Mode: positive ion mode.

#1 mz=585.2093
m/z = 171.105 intensity = 10.5
m/z = 186.092 intensity = 8.9 ion = C12H12NO+
m/z = 235.067 intensity = 25.7 ion = C12H13NO2S+•
m/z = 236.074 intensity = 12.4
m/z = 294.080 intensity = 100.0
m/z = 295.084 intensity = 11.1
m/z = 308.096 intensity = 21.8
m/z = 350.143 intensity = 40.3 ion = C18H24NO4S+
m/z = 521.248 intensity = 17.0 ion = C30H37N2O4S+ (loss of O2S)
m/z = 585.210 intensity = 19.6 ion = C30H37N2O6S2+ (precursor)
Likely formula C30H36N2O6S2 ([M+H]+, ion C30H37N2O6S2+). Estimated probability 0.72. Observed at 29.2 min.

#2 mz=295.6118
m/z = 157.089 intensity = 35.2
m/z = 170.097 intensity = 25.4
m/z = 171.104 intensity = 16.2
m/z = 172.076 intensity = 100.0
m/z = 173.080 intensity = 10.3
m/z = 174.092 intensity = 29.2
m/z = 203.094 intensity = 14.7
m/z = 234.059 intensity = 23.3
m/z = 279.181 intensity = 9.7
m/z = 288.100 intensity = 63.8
No confident match or formula. Observed at 29.2 min.

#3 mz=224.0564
m/z = 57.071 intensity = 9.6 ion = C4H9+ (loss of C7H5NS2)
m/z = 95.086 intensity = 3.3
m/z = 149.024 intensity = 8.2
m/z = 167.086 intensity = 31.1
m/z = 167.994 intensity = 83.4 ion = C7H6NS2+ (loss of C4H8)
m/z = 168.089 intensity = 9.1
m/z = 168.997 intensity = 4.5
m/z = 195.081 intensity = 19.4
m/z = 196.084 intensity = 6.7
m/z = 224.057 intensity = 100.0 ion = C11H14NS2+ (precursor)
Best ion formula, uncertain: C11H14NS2+. Estimated probability 0.57. Observed at 29.2 min.
Structure candidates for C11H13NS2 [M+H]+, most likely first: Butylcaptax, CCCCSc1nc2ccccc2s1 0.38; 2-tert-butylsulfanyl-1,3-benzothiazole, CC(C)(C)Sc1nc2ccccc2s1 0.11; other 0.51

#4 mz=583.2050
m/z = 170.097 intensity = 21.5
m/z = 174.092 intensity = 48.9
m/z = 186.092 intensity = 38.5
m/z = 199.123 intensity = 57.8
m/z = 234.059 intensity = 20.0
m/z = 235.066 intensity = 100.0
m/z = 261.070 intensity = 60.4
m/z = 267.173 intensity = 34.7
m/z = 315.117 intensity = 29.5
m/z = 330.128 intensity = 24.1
No annotation. Observed at 29.2 min.

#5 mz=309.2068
m/z = 57.071 intensity = 24.0 ion = C4H9+
m/z = 85.029 intensity = 100.0 ion = C4H5O2+
m/z = 89.087 intensity = 22.6
m/z = 115.039 intensity = 93.3 ion = C5H7O3+ (loss of C13H22O)
m/z = 157.089 intensity = 24.8
m/z = 172.076 intensity = 19.7
m/z = 173.080 intensity = 21.4
m/z = 175.112 intensity = 33.0 ion = C12H15O+ (loss of C6H14O3)
m/z = 193.123 intensity = 18.2 ion = C12H17O2+ (loss of C6H12O2)
m/z = 221.118 intensity = 66.5 ion = C13H17O3+ (loss of C5H12O)
Likely formula C18H28O4 ([M+H]+, ion C18H29O4+). Estimated probability 0.79. Observed at 29.2 min.

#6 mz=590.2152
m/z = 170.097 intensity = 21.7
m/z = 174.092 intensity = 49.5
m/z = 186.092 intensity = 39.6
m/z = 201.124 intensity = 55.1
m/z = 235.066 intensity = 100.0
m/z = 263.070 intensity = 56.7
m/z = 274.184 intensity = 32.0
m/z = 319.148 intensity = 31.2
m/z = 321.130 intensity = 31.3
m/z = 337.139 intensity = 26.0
Unknown. Observed at 29.2 min.

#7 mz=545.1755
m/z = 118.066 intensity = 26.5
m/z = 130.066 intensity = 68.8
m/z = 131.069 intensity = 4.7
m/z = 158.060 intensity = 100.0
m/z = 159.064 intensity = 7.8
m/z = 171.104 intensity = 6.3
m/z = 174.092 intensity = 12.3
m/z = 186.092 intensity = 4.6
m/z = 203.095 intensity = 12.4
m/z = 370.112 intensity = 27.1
Fragments with one fitting formula: 130.066 C9H8N+, 118.066 C8H8N+. Observed at 29.2 min.

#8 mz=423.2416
m/z = 57.071 intensity = 93.4 ion = C4H9+
m/z = 71.086 intensity = 100.0 ion = C5H11+
m/z = 99.008 intensity = 51.8 ion = C4H3O3+
m/z = 101.024 intensity = 19.3 ion = C4H5O3+
m/z = 117.019 intensity = 12.1 ion = C4H5O4+
m/z = 119.086 intensity = 13.6 ion = C9H11+
m/z = 145.101 intensity = 13.7 ion = C11H13+
m/z = 180.981 intensity = 27.1 ion = C4H5O6S+
m/z = 198.991 intensity = 83.1 ion = C4H7O7S+
m/z = 315.096 intensity = 11.1
Tentatively Docusate, CCCCC(CC)COC(=O)CC(C(=O)OCC(CC)CCCC)S(=O)(=O)O or a related isomer (C20H38O7S, [M+H]+). Likely class: Fatty Acyls. Estimated probability 0.58. Observed at 29.2 min.
Structure candidates for C20H38O7S [M+H]+, most likely first: Docusate, CCCCC(CC)COC(=O)CC(C(=O)OCC(CC)CCCC)S(=O)(=O)O 0.42; 1,4-dioctoxy-1,4-dioxobutane-2-sulfonic acid, CCCCCCCCOC(=O)CC(C(=O)OCCCCCCCC)S(=O)(=O)O 0.09; 3,4-bis(2-ethylhexoxy)-1,4-dioxobutane-1-sulfonic acid, CCCCC(CC)COC(=O)C(CC(=O)S(=O)(=O)O)OCC(CC)CCCC 0.06; 1,4-di(octan-3-yloxy)-1,4-dioxobutane-2-sulfonic acid, CCCCCC(CC)OC(=O)CC(C(=O)OC(CC)CCCCC)S(=O)(=O)O 0.04; 1,4-bis(6-methylheptoxy)-1,4-dioxobutane-2-sulfonic acid, CC(C)CCCCCOC(=O)CC(C(=O)OCCCCCC(C)C)S(=O)(=O)O 0.03; other 0.36

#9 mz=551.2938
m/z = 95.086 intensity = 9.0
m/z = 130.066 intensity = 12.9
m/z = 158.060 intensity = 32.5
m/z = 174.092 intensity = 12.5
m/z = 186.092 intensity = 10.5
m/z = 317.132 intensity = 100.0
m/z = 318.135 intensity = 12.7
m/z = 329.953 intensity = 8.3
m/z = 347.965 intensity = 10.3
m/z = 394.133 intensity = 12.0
Fragments with one fitting formula: 130.066 C9H8N+, 95.086 C7H11+. Observed at 29.2 min.

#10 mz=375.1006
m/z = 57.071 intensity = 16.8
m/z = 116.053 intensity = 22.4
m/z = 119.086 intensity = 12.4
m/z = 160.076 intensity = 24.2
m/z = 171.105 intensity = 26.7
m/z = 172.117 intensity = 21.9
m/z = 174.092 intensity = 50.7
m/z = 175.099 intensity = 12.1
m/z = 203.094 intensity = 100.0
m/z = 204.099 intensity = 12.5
Fragments with one fitting formula: 119.086 C9H11+, 57.071 C4H9+. Ranked ion formulas (unconfirmed): C18H19N2O5S+ (score 0.19, explains 83%). Observed at 29.2 min.

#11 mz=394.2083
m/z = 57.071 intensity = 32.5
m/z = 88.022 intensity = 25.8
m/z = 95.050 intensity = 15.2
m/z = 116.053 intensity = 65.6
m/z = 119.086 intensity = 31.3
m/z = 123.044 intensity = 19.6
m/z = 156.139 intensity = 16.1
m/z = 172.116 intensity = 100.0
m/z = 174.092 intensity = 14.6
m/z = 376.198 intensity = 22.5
Neutral losses: H2O to 376.198. Fragments with one fitting formula: 156.139 C9H18NO+, 119.086 C9H11+, 95.050 C6H7O+, 57.071 C4H9+. Ranked ion formulas (unconfirmed): C18H36NO4S2+ (score 0.10, explains 96%). Observed at 29.2 min.

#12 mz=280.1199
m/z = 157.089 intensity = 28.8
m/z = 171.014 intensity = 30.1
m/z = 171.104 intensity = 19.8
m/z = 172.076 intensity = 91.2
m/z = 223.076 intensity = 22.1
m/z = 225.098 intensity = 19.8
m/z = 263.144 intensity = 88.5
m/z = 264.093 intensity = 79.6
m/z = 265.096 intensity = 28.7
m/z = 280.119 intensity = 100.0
No annotation. Observed at 29.2 min.

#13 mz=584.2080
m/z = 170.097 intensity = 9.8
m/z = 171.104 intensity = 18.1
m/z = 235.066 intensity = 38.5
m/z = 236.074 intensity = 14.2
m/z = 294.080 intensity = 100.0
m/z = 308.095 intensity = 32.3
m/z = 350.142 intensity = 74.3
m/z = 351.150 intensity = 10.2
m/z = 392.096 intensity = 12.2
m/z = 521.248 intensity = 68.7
No annotation. Observed at 29.2 min.

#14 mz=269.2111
m/z = 57.071 intensity = 70.6 ion = C4H9+
m/z = 69.071 intensity = 47.2 ion = C5H9+
m/z = 71.086 intensity = 68.0 ion = C5H11+ (loss of C11H18O3)
m/z = 81.071 intensity = 54.4 ion = C6H9+ (loss of C10H20O3)
m/z = 83.086 intensity = 41.6 ion = C6H11+ (loss of C10H18O3)
m/z = 95.086 intensity = 55.6 ion = C7H11+ (loss of C9H18O3)
m/z = 109.102 intensity = 48.4 ion = C8H13+ (loss of C8H16O3)
m/z = 123.117 intensity = 48.1 ion = C9H15+ (loss of C7H14O3)
m/z = 141.128 intensity = 57.2 ion = C9H17O+ (loss of C7H12O2)
m/z = 213.128 intensity = 100.0
Ion formula C16H29O3+; adduct and structure open. Estimated probability 0.96. Observed at 29.2 min.

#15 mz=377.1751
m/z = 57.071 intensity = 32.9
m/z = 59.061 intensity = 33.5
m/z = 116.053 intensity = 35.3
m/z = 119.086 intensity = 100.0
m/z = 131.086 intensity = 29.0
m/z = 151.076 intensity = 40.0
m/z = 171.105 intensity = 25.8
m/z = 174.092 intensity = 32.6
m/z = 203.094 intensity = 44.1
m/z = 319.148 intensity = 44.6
Fragments with one fitting formula: 131.086 C10H11+, 119.086 C9H11+, 59.061 C2H7N2+, 57.071 C4H9+. Observed at 29.2 min.

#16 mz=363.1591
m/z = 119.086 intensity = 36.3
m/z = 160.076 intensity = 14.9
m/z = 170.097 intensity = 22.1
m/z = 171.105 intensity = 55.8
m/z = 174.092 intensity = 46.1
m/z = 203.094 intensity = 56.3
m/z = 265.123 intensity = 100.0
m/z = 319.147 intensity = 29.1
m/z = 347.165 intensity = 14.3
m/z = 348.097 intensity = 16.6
Fragments with one fitting formula: 119.086 C9H11+. Ranked ion formulas (unconfirmed): C15H27N2O6S+ (score 0.15, explains 85%). Observed at 29.2 min.

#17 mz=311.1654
m/z = 57.071 intensity = 21.4 ion = C4H9+
m/z = 85.029 intensity = 65.5 ion = C4H5O2+
m/z = 115.039 intensity = 55.7 ion = C5H7O3+ (loss of C15H16)
m/z = 116.043 intensity = 24.1
m/z = 172.076 intensity = 45.3
m/z = 174.092 intensity = 26.7
m/z = 221.118 intensity = 21.6 ion = C13H17O3+ (loss of C7H6)
m/z = 222.121 intensity = 51.8
m/z = 265.159 intensity = 85.8 ion = C19H21O+ (loss of CH2O2)
m/z = 283.170 intensity = 100.0 ion = C19H23O2+ (loss of CO)
Best ion formula, uncertain: C20H23O3+. Estimated probability 0.81. Observed at 29.2 min.

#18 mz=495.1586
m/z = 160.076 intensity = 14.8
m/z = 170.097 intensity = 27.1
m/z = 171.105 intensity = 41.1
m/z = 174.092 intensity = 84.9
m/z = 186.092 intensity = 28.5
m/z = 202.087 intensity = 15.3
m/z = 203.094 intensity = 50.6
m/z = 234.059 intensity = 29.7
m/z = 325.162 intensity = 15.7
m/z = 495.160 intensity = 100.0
Ranked ion formulas (unconfirmed): C26H27N2O6S+ (score 0.16, explains 92%). Observed at 29.2 min.

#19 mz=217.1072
m/z = 69.071 intensity = 24.1 ion = C5H9+ (loss of C5H8O5)
m/z = 89.060 intensity = 18.8 ion = C4H9O2+ (loss of C6H8O3)
m/z = 111.045 intensity = 49.2 ion = C6H7O2+ (loss of C4H10O3)
m/z = 111.117 intensity = 25.6 ion = C8H15+ (loss of C2H2O5)
m/z = 129.055 intensity = 20.0 ion = C6H9O3+ (loss of C4H8O2)
m/z = 155.071 intensity = 81.4 ion = C8H11O3+ (loss of C2H6O2)
m/z = 173.081 intensity = 100.0 ion = C8H13O4+ (loss of C2H4O)
m/z = 174.014 intensity = 47.1
m/z = 176.985 intensity = 32.1
m/z = 217.107 intensity = 84.0 ion = C10H17O5+ (precursor)
Best ion formula, uncertain: C10H17O5+. Estimated probability 0.81. Observed at 29.2 min.
Structure candidates, most likely first: Lactone G (AA-DEG), O=C1CCCCC(=O)OCCOCCO1 as [M+H]+ 0.13; bis(2-hydroxyethyl) hexanedioate, O=C(CCCCC(=O)OCCO)OCCO as [M+H-H2O]+ 0.03; other 0.84

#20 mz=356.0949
m/z = 120.106 intensity = 21.4
m/z = 157.089 intensity = 24.0 ion = C11H11N+•
m/z = 170.097 intensity = 64.0
m/z = 171.105 intensity = 100.0
m/z = 172.076 intensity = 29.8 ion = C11H10NO+ (loss of C8H8O3S)
m/z = 174.092 intensity = 51.0
m/z = 203.094 intensity = 52.4 ion = C12H13NO2+•
m/z = 234.059 intensity = 16.5 ion = C12H12NO2S+ (loss of C7H6O2)
m/z = 341.072 intensity = 19.8 ion = C18H15NO4S+•
m/z = 356.096 intensity = 92.2 ion = C19H18NO4S+ (precursor)
Best ion formula, uncertain: C19H18NO4S+. Estimated probability 0.64. Observed at 29.2 min.
Structure candidates for C19H17NO4S [M+H]+, most likely first: (4-formylphenyl) 5-(dimethylamino)naphthalene-1-sulfonate, CN(C)c1cccc2c(S(=O)(=O)Oc3ccc(C=O)cc3)cccc12 0.23; (3-formylphenyl) 5-(dimethylamino)naphthalene-1-sulfonate, CN(C)c1cccc2c(S(=O)(=O)Oc3cccc(C=O)c3)cccc12 0.15; CN(C)c1cccc2c(S(=O)(=O)Oc3ccccc3C=O)cccc12 (in silico) 0.05; other 0.57

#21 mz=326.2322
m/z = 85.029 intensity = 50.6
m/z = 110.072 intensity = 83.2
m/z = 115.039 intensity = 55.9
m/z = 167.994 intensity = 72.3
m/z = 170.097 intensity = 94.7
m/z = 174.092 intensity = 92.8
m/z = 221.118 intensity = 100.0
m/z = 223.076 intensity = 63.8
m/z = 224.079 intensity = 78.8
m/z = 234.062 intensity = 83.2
Best ion formula, uncertain: C18H32NO4+. The call may need more than this one scan. Observed at 29.3 min.

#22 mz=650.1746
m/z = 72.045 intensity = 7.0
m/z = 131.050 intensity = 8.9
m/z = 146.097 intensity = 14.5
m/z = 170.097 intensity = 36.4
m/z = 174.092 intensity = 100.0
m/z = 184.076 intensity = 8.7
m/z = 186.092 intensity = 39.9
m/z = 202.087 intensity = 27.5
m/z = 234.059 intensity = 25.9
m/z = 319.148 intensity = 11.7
Fragments with one fitting formula: 146.097 C10H12N+, 72.045 C3H6NO+. Observed at 29.3 min.

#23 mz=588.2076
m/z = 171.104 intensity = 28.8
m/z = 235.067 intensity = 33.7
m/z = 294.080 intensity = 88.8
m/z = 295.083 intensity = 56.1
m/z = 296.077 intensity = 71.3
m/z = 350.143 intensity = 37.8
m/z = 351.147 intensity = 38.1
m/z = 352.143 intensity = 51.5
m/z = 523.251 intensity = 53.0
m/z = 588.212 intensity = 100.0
Unknown. Observed at 29.3 min.

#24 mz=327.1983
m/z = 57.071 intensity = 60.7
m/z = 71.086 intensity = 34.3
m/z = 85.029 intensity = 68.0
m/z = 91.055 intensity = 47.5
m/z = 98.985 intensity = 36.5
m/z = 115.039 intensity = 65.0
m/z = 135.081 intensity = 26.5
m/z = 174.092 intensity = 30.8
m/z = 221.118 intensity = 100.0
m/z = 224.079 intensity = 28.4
Fragments with one fitting formula: 115.039 C5H7O3+, 91.055 C7H7+, 85.029 C4H5O2+, 71.086 C5H11+, 57.071 C4H9+. Ranked ion formulas (unconfirmed): C18H31O3S+ (score 0.08, explains 50%). Observed at 29.3 min.

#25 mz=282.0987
m/z = 55.055 intensity = 7.9 ion = C4H7+
m/z = 69.071 intensity = 10.0 ion = C5H9+
m/z = 87.081 intensity = 9.4 ion = C5H11O+ (loss of C9H9NS2)
m/z = 97.102 intensity = 8.8 ion = C7H13+ (loss of C7H7NOS2)
m/z = 167.994 intensity = 100.0 ion = C7H6NS2+ (loss of C7H14O)
m/z = 172.076 intensity = 10.7 ion = C11H10NO+ (loss of C3H10S2)
m/z = 263.143 intensity = 82.2
m/z = 264.088 intensity = 13.6 ion = C14H18NS2+ (loss of H2O)
m/z = 264.147 intensity = 26.3
m/z = 266.089 intensity = 7.5
Best ion formula, uncertain: C14H20NOS2+. Estimated probability 0.57. Observed at 29.3 min.
Structure candidates for C14H19NOS2 [M+H]+, most likely first: CCCCCC(O)CSc1nc2ccccc2s1 (in silico) 0.10; OCCCCCCCSc1nc2ccccc2s1 (in silico) 0.04; other 0.86

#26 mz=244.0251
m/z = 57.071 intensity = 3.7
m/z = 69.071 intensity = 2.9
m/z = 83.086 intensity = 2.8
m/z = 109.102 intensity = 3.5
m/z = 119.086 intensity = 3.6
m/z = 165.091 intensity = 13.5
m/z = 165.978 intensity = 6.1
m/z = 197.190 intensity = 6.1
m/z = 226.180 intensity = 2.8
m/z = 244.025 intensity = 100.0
Neutral losses: C6H6 to 165.978. Observed at 29.3 min.

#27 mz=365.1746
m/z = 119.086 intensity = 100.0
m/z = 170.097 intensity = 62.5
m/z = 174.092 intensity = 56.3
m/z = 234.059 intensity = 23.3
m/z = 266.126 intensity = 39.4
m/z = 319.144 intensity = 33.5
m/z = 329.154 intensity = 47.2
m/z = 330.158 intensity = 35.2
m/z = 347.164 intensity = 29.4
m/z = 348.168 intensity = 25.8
Neutral losses: H2O to 347.164, 2 H2O to 329.154. Fragments with one fitting formula: 119.086 C9H11+. Ranked ion formulas (unconfirmed): C15H29N2O6S+ (score 0.48, explains 67%). Observed at 29.3 min.

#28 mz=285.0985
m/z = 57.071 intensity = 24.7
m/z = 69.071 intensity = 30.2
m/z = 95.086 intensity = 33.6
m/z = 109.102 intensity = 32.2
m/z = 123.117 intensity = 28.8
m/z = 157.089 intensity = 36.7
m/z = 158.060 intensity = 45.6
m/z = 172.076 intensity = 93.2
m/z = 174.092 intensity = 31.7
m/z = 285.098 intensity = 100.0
Best ion formula, uncertain: C14H13N4O3+. Observed at 29.3 min.

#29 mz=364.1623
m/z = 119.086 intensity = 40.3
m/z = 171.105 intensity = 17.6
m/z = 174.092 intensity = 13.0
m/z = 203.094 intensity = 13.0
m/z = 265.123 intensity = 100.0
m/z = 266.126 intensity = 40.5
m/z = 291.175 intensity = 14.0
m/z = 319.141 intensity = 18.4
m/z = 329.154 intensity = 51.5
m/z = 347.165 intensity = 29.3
Neutral losses: CH3NO to 319.141. Fragments with one fitting formula: 119.086 C9H11+. Observed at 29.3 min.

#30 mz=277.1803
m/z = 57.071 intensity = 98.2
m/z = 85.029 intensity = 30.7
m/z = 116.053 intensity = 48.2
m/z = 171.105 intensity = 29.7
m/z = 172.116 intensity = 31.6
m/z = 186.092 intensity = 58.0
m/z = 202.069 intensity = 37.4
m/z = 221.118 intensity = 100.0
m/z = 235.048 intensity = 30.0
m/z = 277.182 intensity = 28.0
Ion formula C17H25O3+; adduct and structure open. Much of the strong signal is not assigned to this ion. Observed at 29.3 min.

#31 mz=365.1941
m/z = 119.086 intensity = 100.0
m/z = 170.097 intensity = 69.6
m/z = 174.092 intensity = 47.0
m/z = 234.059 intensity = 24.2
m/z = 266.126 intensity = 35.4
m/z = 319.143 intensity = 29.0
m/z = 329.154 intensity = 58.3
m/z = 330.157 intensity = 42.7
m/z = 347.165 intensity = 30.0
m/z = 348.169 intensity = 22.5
Neutral losses: NH3 to 348.169, H2O + NH3 to 330.157. Fragments with one fitting formula: 119.086 C9H11+. Observed at 29.3 min.

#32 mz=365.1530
m/z = 119.086 intensity = 90.7 ion = C9H11+
m/z = 170.097 intensity = 53.8
m/z = 174.092 intensity = 44.3
m/z = 234.059 intensity = 23.2 ion = C12H12NO2S+ (loss of C6H13NO2)
m/z = 266.126 intensity = 58.2
m/z = 319.148 intensity = 30.2 ion = C17H23N2O2S+ (loss of CH2O2)
m/z = 329.154 intensity = 100.0
m/z = 330.157 intensity = 34.8
m/z = 347.165 intensity = 43.9
m/z = 365.155 intensity = 37.6 ion = C18H25N2O4S+ (precursor)
Likely formula C18H24N2O4S ([M+H]+, ion C18H25N2O4S+). Estimated probability 0.74. Observed at 29.3 min.
Structure candidates for C18H24N2O4S [M+H]+, most likely first: CC(C)CC(NS(=O)(=O)c1cccc2c(N(C)C)cccc12)C(=O)O 0.38; CCC(C)C(NS(=O)(=O)c1cccc2c(N(C)C)cccc12)C(=O)O 0.14; CCCCC(NS(=O)(=O)c1cccc2c(N(C)C)cccc12)C(=O)O 0.10; other 0.38

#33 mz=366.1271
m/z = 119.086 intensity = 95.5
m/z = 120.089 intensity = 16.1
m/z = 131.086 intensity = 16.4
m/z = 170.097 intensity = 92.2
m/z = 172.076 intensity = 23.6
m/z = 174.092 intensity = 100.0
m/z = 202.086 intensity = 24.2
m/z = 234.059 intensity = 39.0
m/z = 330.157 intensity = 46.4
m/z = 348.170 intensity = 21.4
Fragments with one fitting formula: 131.086 C10H11+, 119.086 C9H11+. Observed at 29.3 min.

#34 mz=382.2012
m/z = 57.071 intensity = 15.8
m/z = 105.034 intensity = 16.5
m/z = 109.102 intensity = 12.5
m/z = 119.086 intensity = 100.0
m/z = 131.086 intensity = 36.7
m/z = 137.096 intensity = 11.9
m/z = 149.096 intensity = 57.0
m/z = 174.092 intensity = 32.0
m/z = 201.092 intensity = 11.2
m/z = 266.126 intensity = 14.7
Ranked ion formulas (unconfirmed): C23H28NO4+ (score 0.59, explains 80%). Assuming C23H28NO4+: fragment formulas: 201.092 C13H13O2+, 149.096 C10H13O+, 137.096 C9H13O+, 131.086 C10H11+, 119.086 C9H11+, 109.102 C8H13+, 105.034 C7H5O+, 57.071 C4H9+. Observed at 29.3 min.

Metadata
Source given for the study: environmental samples
Material: fracking fluid
Method: amino acid targeted analysis
Dataset: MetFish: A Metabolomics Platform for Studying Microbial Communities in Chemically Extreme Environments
